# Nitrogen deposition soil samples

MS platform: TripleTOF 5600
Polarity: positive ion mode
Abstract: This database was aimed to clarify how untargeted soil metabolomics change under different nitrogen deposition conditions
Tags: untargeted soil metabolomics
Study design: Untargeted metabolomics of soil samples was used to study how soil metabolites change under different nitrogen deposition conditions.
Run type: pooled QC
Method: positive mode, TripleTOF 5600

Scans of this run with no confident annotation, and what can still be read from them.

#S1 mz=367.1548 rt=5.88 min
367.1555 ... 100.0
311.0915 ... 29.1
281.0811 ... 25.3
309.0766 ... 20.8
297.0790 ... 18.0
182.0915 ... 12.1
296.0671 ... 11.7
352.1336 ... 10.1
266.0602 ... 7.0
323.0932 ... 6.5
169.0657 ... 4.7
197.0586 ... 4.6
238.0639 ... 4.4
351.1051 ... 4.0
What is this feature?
Likely formula C22H22O5 ([M+H]+, ion C22H23O5+).
Peak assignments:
- 169.0657 C12H9O+
- 197.0586 C13H9O2+
- 281.0811 C17H13O4+ (C5H10O lost)
- 309.0766 C18H13O5+ (C4H10 lost)
- 311.0915 C18H15O5+ (C4H8 lost)
- 323.0932 C19H15O5+ (C3H8 lost)
- 367.1555 C22H23O5+ (precursor)
Structure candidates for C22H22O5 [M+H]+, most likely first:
- COc1cc2c(=O)c(-c3ccc(O)cc3)coc2c(OC)c1CC=C(C)C (0.19)
- COc1ccc(-c2cc(=O)c3c4c(c(OC)cc3o2)CCC(C)(C)O4)cc1 (0.07)
- COc1cc2occ(-c3ccc(O)cc3)c(=O)c2c(OC)c1CC=C(C)C (0.06)
- COc1ccc(-c2coc3c(CC=C(C)C)c(O)c(OC)cc3c2=O)cc1 (0.04)
- none of these (0.64)

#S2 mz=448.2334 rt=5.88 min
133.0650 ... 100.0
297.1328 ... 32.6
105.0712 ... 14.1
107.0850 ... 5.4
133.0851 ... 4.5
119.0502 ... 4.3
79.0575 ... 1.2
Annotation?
Likely formula C24H30O7 ([M+NH4]+, ion C24H34NO7+).
Peak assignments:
- 105.0712 C8H9+
- 107.0850 C8H11+
- 119.0502 C8H7O+
- 133.0650 C9H9O+
- 297.1328 C15H21O6+

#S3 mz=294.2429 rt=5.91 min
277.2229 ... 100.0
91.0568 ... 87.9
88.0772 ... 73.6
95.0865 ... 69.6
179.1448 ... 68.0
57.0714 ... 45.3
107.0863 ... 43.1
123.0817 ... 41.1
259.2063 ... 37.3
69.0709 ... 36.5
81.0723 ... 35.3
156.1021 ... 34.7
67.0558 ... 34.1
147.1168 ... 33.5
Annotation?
Ion formula probably C18H32NO2+.
